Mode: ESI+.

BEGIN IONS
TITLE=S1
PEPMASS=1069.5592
127.0391 10 C6H7O3+
129.0544 6 C6H9O3+
141.0183 8 C6H5O4+
145.0494 30 C6H9O4+
147.0652 9 C6H11O4+
203.1796 6 C15H23+
217.1949 9 C16H25+
405.3520 23 C30H45+
406.3544 8
423.3628 100 C30H47O+
424.3664 33
441.3731 6 C30H49O2+
567.4044 12
599.3936 8 C36H55O7+
END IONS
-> Likely Soyasaponin bg, CC1=C(O)C(=O)CC(OC2CC(C)(C)CC3C4=CCC5C6(C)CCC(OC7OC(C(=O)O)C(O)C(O)C7OC7OC(CO)C(O)C(O)C7OC7OC(C)C(O)C(O)C7O)C(C)(CO)C6CCC5(C)C4(C)CCC23C)O1 or a close isomer (C54H84O21, [M+H]+). It comes off at 6.1 min.
Ranked candidates for C54H84O21 [M+H]+: Soyasaponin bg, CC1=C(O)C(=O)CC(OC2CC(C)(C)CC3C4=CCC5C6(C)CCC(OC7OC(C(=O)O)C(O)C(O)C7OC7OC(CO)C(O)C(O)C7OC7OC(C)C(O)C(O)C7O)C(C)(CO)C6CCC5(C)C4(C)CCC23C)O1 (0.72) | other (0.28)

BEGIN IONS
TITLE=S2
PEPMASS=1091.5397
145.0453 2
257.1225 2 C9H21O8+
507.1282 9 C27H23O10+
1091.5403 100 precursor
END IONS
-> Likely Soyasaponin bg, CC1=C(O)C(=O)CC(OC2CC(C)(C)CC3C4=CCC5C6(C)CCC(OC7OC(C(=O)O)C(O)C(O)C7OC7OC(CO)C(O)C(O)C7OC7OC(C)C(O)C(O)C7O)C(C)(CO)C6CCC5(C)C4(C)CCC23C)O1 or a close isomer (C54H84O21, [M+Na]+). Likely class: Prenol lipids. It comes off at 6.1 min.
Ranked candidates for C54H84O21 [M+Na]+: Soyasaponin bg, CC1=C(O)C(=O)CC(OC2CC(C)(C)CC3C4=CCC5C6(C)CCC(OC7OC(C(=O)O)C(O)C(O)C7OC7OC(CO)C(O)C(O)C7OC7OC(C)C(O)C(O)C7O)C(C)(CO)C6CCC5(C)C4(C)CCC23C)O1 (0.77) | other (0.23)

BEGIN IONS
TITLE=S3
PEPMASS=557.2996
117.0727 3
127.0388 10 C6H7O3+
144.0452 3
144.0809 100 C10H10N+
145.0851 12
146.0914 3
231.0186 5
249.0277 4
305.0165 5
323.0300 4
451.0756 20
452.0845 3
511.0983 3
548.2550 8
END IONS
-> Best ion formula, uncertain: C34H41N2O5+. A better scan would help confirm this. It comes off at 6.1 min.
Ranked candidates for C34H40N2O5 [M+H]+: Chaetoglobosin K, CCC1C2C(C(C)c3c[nH]c4ccccc34)N=C(O)C23C(=O)C=CC(=O)C(O)C(C)=CC(C)CC=CC3C2OC12C (0.24) | CCC1C2C(C(C)c3c[nH]c4ccccc34)NC(=O)C23C(=O)CC2C(=O)C(O)=C(C)C2C(C)CC=CC3C2OC12C (0.08) | CCC1C(C)=C(O)C2C=CCC(C)C=C(C)C(O)C(=O)C=CC(=O)C23C(=O)NC(C(C)c2c[nH]c4ccccc24)C13 (0.07) | other (0.61)

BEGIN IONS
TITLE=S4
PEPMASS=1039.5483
127.0392 8 C6H7O3+
141.0185 7 C6H5O4+
145.0495 26 C6H9O4+
147.0654 5 C6H11O4+
203.1794 5 C15H23+
217.1952 8 C16H25+
405.3523 20 C30H45+
406.3555 6
423.3630 100 C30H47O+
424.3666 33
441.3738 8 C30H49O2+
567.4053 13
581.3836 6 C36H53O6+
599.3947 6 C36H55O7+
END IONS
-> Likely 3-Rha(1-2)Ara(1-2)GluA-22-DDMP Soyasaponenol B (NMR), CC1=C(O)C(=O)CC(OC2CC(C)(C)CC3C4=CCC5C6(C)CCC(OC7OC(C(=O)O)C(O)C(O)C7OC7OCC(O)C(O)C7OC7OC(C)C(O)C(O)C7O)C(C)(CO)C6CCC5(C)C4(C)CCC23C)O1 or a close isomer (C53H82O20, [M+H]+). Likely class: Organooxygen compounds. It comes off at 6.2 min.
Ranked candidates for C53H82O20 [M+H]+: 3-Rha(1-2)Ara(1-2)GluA-22-DDMP Soyasaponenol B (NMR), CC1=C(O)C(=O)CC(OC2CC(C)(C)CC3C4=CCC5C6(C)CCC(OC7OC(C(=O)O)C(O)C(O)C7OC7OCC(O)C(O)C7OC7OC(C)C(O)C(O)C7O)C(C)(CO)C6CCC5(C)C4(C)CCC23C)O1 (0.80) | other (0.20)

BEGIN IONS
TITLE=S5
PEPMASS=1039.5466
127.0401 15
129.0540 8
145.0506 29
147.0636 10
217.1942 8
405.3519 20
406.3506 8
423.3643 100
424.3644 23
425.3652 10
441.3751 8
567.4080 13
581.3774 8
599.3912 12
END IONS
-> Best ion formula, uncertain: C53H83O20+. Another ion of the same compound would help confirm this. It comes off at 6.2 min.

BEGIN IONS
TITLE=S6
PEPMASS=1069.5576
145.0502 13 C6H9O4+
147.0656 8 C6H11O4+
203.1769 8
217.1990 8
229.1989 7
405.3515 11 C30H45+
407.3670 13 C30H47+
423.3631 100 C30H47O+
424.3650 32
425.3724 10
441.3715 12
442.3789 8
567.4008 19
599.3964 13 C36H55O7+
END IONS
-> Tentatively Soyasaponin bg, CC1=C(O)C(=O)CC(OC2CC(C)(C)CC3C4=CCC5C6(C)CCC(OC7OC(C(=O)O)C(O)C(O)C7OC7OC(CO)C(O)C(O)C7OC7OC(C)C(O)C(O)C7O)C(C)(CO)C6CCC5(C)C4(C)CCC23C)O1 or a related isomer (C54H84O21, [M+H]+). It comes off at 6.2 min.
Ranked candidates for C54H84O21 [M+H]+: Soyasaponin bg, CC1=C(O)C(=O)CC(OC2CC(C)(C)CC3C4=CCC5C6(C)CCC(OC7OC(C(=O)O)C(O)C(O)C7OC7OC(CO)C(O)C(O)C7OC7OC(C)C(O)C(O)C7O)C(C)(CO)C6CCC5(C)C4(C)CCC23C)O1 (0.69) | other (0.31)

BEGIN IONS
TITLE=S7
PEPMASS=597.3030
81.0693 3
104.1072 10
123.1176 4 C9H15+
135.1184 4
161.1328 4
263.2369 5 C18H31O+
337.2740 100 C21H37O3+
338.2766 24
481.2322 21
482.2409 5
540.3055 9
541.3092 4
END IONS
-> A weak lead: LPI 18:2, C27H49O12P, [M+H]+. It comes off at 6.5 min.

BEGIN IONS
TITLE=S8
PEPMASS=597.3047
95.0859 5 C7H11+
98.9840 6 H4O4P+
109.1021 4 C8H13+
121.1013 3
123.1166 3
149.1335 2
155.0108 15 C3H8O5P+
173.0217 5 C3H10O6P+
261.0389 4
263.2373 7 C18H31O+
335.0742 4
337.2744 100 C21H37O3+
338.2770 25
339.2787 3
END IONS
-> A weak lead: LPI 18:2, C27H49O12P, [M+H]+. It comes off at 6.6 min.

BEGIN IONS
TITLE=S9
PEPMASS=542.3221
86.0972 7 C5H12N+
104.1065 3
109.1010 3
146.9819 100 C2H5NaO4P+
164.9909 6
240.1032 3
263.2399 3
337.2740 62 C21H37O3+
338.2773 18
359.2528 8
360.2521 3
483.2487 68 C23H41NaO7P+
484.2534 18
542.3224 35 precursor
END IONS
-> Likely formula C26H50NO7P ([M+Na]+, ion C26H50NNaO7P+). Likely class: Glycerophospholipids. It comes off at 6.7 min.

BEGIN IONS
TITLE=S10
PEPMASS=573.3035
98.9842 5 H4O4P+
144.0812 22
145.0847 3
146.0943 4
155.0105 14 C3H8O5P+
173.0224 5
239.2365 4
261.0382 2
313.2739 100 C19H37O3+
314.2776 22
315.2798 2
335.0750 3
483.2403 2
557.3002 2
END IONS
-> Likely the lipid LPI 16:0 (C25H49O12P, [M+H]+). It comes off at 6.8 min.

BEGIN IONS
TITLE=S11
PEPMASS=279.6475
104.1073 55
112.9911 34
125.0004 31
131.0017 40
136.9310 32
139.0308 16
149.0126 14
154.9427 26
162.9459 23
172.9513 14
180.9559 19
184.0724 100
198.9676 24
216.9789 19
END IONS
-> Formula: undetermined. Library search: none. It comes off at 6.8 min.

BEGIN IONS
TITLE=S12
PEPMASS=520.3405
86.0973 3
104.1070 21 C5H14NO+
124.9985 5
146.9817 13
184.0733 100 C5H15NO4P+
185.0766 7
258.1117 2
313.2739 13 C19H37O3+
337.2705 3
459.2497 10
460.2510 3
502.3275 4
518.3203 5
520.3389 24 precursor
END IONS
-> A weak lead: LPC 18:2, C26H50NO7P, [M+H]+. It comes off at 6.9 min.

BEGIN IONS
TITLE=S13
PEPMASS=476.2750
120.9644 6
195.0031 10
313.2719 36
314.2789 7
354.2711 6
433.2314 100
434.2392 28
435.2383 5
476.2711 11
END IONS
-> A weak lead: LPE 16:0, C21H44NO7P, [M+Na]+. It comes off at 7.0 min.

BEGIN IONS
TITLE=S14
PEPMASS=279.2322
67.0549 23 C5H7+
79.0542 14 C6H7+
81.0701 82 C6H9+
93.0694 25 C7H9+
95.0857 100 C7H11+
107.0863 27 C8H11+
109.1012 48 C8H13+
121.1014 18 C9H13+
123.1172 20 C9H15+
131.0854 21 C10H11+
135.1169 16 C10H15+
147.1161 12 C11H15+
149.1302 13
173.1321 19
END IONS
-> Likely the lipid FA 18:3 (C18H30O2, [M+H]+). It comes off at 7.0 min.

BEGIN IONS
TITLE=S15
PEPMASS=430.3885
311.2943 100 C20H39O2+
312.2989 30
313.3049 5
430.3889 17 precursor
END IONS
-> Tentatively bis(2-hydroxyethyl)-methyl-(2-octadecanoyloxyethyl)azanium, CCCCCCCCCCCCCCCCCC(=O)OCC[N+](C)(CCO)CCO or a related isomer (C25H52NO4, [M]+). It comes off at 8.0 min.
Ranked candidates: bis(2-hydroxyethyl)-methyl-(2-octadecanoyloxyethyl)azanium, CCCCCCCCCCCCCCCCCC(=O)OCC[N+](C)(CCO)CCO as [M]+ (0.62) | 2-(2-prop-2-enoxyethoxy)ethyl octadecanoate, C=CCOCCOCCOC(=O)CCCCCCCCCCCCCCCCC as [M+NH4]+ (0.04) | 2-[2-[2-(methylamino)ethoxy]ethoxy]ethyl octadecanoate, CCCCCCCCCCCCCCCCCC(=O)OCCOCCOCCNC as [M+H]+ (0.03) | other (0.31)

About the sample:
Source given for the study: food metagenome
Mass spectrometer: maXis
Material: Nutritional_drink_mix_or_meal_replacement_powder_NFS
Extract: ethanol-water (19:1)
Setting: solid material, frozen
Food category: food_source_plant
Method: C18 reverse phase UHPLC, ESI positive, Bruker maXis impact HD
Project: GFOP - Food - Beverage - Data set 1
Accession: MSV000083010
